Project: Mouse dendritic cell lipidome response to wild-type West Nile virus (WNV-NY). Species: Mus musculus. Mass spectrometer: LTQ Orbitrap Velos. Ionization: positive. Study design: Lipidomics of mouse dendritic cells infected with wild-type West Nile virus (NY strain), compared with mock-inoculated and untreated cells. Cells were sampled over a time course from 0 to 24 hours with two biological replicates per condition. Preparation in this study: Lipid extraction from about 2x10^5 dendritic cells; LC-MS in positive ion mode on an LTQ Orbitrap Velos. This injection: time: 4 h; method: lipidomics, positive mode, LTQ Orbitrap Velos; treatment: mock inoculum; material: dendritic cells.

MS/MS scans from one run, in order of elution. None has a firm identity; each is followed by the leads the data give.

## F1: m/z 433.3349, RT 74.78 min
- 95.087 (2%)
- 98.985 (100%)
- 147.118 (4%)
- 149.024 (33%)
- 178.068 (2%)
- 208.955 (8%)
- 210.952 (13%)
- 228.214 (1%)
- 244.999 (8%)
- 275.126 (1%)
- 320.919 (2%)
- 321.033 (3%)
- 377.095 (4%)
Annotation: Ion formula probably C27H45O4+. Much of the strong signal is not assigned to this ion.

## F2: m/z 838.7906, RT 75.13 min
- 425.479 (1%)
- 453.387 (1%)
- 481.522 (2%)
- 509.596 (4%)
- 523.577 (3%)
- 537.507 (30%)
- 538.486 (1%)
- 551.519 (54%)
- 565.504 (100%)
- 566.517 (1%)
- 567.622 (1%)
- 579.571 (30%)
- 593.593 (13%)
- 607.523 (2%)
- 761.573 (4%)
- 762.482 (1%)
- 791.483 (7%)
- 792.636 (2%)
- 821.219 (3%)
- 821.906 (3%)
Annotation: Composition C52H104NO6+; not identified further.

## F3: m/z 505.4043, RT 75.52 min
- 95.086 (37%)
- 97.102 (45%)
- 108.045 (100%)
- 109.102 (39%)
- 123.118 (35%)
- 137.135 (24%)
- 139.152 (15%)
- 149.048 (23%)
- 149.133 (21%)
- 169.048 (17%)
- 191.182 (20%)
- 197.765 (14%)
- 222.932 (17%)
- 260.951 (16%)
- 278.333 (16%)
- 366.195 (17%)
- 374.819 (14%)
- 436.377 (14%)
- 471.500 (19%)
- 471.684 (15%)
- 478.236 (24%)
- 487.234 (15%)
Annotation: Ion formula probably C30H53N2O4+. Confidence 0.77.

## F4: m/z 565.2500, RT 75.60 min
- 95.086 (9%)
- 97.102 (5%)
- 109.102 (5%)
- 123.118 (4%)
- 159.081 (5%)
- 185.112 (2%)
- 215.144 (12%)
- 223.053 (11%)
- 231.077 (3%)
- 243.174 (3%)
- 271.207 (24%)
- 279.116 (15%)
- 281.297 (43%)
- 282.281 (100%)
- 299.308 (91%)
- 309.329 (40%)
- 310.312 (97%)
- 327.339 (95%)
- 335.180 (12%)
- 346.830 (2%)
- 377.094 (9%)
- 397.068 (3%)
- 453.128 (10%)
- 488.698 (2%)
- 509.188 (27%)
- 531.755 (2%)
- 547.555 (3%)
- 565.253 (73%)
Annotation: Fragments with one fitting formula: 109.102 C8H13+, 97.102 C7H13+, 95.086 C7H11+.

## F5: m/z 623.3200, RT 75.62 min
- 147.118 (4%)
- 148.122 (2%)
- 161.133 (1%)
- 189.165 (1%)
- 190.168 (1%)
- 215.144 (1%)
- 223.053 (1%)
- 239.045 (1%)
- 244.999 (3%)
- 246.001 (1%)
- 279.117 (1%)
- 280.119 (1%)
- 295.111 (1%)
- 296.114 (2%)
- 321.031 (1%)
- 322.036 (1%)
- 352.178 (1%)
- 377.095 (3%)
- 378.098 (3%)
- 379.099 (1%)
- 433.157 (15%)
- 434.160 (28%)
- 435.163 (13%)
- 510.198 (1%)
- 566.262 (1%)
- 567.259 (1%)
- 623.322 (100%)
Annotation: Ion formula probably C33H51O7P2+. The selected precursor is its M+2 isotope peak.

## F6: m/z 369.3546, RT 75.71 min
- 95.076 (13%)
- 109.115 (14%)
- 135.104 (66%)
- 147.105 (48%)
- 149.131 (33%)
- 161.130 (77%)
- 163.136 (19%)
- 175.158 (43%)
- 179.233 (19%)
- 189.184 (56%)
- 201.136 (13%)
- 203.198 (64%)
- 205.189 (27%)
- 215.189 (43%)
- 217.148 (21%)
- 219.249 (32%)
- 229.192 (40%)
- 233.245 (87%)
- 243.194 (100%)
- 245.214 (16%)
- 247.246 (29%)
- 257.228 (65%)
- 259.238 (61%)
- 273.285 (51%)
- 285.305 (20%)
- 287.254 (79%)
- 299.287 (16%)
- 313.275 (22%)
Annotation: Composition C27H45+; not identified further. A better scan would help confirm this. Much of the strong signal is not assigned to this ion.

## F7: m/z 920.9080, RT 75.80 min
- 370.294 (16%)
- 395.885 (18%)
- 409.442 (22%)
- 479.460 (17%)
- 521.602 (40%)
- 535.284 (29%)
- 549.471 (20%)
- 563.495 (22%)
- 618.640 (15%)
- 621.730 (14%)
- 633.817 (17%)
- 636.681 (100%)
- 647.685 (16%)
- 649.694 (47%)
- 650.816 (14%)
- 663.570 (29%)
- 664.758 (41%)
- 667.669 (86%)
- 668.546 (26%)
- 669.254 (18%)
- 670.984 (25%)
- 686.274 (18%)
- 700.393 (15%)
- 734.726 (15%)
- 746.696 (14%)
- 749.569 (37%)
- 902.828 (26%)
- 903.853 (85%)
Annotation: Ion formula probably C59H118NO5+.

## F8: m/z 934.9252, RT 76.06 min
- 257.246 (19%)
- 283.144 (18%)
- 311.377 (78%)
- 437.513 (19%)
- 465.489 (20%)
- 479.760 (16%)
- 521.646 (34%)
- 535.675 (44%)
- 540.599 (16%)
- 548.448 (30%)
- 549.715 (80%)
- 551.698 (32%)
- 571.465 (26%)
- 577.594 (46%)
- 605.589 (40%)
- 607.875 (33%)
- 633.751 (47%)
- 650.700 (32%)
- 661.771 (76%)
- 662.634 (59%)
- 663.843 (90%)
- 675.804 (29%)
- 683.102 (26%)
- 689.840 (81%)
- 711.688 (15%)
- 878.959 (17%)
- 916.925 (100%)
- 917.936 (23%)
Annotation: Ion formula probably C60H120NO5+. A better scan would help confirm this.

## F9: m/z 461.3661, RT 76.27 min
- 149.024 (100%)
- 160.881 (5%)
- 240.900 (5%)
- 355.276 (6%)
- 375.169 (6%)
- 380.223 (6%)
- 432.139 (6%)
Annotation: Ion formula probably C29H49O4+. Class: Benzene and substituted derivatives. Confidence 0.65.
Chance of each structure for C29H48O4 [M+H]+: 1-O-decyl 2-O-undecyl benzene-1,2-dicarboxylate, CCCCCCCCCCCOC(=O)c1ccccc1C(=O)OCCCCCCCCCC 26%; 1-O-decyl 2-O-(9-methyldecyl) benzene-1,2-dicarboxylate, CCCCCCCCCCOC(=O)c1ccccc1C(=O)OCCCCCCCCC(C)C 7%; 2-O-(8-methylnonyl) 1-O-undecyl benzene-1,2-dicarboxylate, CCCCCCCCCCCOC(=O)c1ccccc1C(=O)OCCCCCCCC(C)C 5%; not listed 62%

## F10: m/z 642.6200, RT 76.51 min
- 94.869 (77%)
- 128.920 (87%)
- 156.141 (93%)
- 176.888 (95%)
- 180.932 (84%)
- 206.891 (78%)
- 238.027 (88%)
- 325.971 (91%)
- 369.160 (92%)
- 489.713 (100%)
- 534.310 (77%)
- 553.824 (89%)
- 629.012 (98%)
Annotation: Reads as inorganic or metal-containing ion. Confidence 0.65.

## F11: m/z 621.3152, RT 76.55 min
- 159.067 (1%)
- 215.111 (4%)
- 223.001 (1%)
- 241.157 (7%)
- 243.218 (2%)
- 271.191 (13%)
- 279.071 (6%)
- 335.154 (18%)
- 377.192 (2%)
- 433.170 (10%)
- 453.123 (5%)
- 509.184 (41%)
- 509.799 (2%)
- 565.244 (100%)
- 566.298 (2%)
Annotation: Composition C33H51O7P2+; not identified further. A better scan would help confirm this.

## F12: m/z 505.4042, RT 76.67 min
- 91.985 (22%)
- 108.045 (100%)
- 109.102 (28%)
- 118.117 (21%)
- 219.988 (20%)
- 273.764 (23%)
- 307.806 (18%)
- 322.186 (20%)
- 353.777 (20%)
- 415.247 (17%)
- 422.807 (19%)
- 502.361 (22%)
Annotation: Peaks explained: 109.102 C8H13+, 108.045 C6H6NO+. Ion formula probably C30H53N2O4+.

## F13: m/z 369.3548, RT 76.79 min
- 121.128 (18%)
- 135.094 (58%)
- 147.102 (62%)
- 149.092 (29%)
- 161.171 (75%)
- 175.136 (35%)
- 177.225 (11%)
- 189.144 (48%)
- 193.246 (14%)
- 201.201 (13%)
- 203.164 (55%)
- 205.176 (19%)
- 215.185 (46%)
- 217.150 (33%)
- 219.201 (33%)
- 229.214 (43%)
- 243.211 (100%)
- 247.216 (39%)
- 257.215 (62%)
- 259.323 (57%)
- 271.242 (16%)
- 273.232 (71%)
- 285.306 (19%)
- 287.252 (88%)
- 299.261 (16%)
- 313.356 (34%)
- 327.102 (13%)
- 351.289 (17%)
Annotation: Composition C27H45+; not identified further. A better scan would help confirm this. Much of the strong signal is not assigned to this ion.

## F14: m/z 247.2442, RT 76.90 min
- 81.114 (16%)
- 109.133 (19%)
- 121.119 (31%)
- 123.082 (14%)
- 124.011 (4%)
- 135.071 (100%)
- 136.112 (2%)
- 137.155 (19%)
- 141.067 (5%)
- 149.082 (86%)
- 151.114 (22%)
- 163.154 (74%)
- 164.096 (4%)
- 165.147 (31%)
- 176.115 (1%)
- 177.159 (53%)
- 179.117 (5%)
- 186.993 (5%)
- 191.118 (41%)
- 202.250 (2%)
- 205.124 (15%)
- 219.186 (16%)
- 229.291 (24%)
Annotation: Composition C18H31+; not identified further. A better scan would help confirm this. Much of the strong signal is not assigned to this ion.

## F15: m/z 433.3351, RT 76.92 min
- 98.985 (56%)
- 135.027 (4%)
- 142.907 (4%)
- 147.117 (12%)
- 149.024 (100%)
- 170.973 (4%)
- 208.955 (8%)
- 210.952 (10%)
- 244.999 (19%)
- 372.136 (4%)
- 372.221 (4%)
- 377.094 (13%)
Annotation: Ion formula probably C27H45O4+. A better scan would help confirm this. Confidence 0.85.
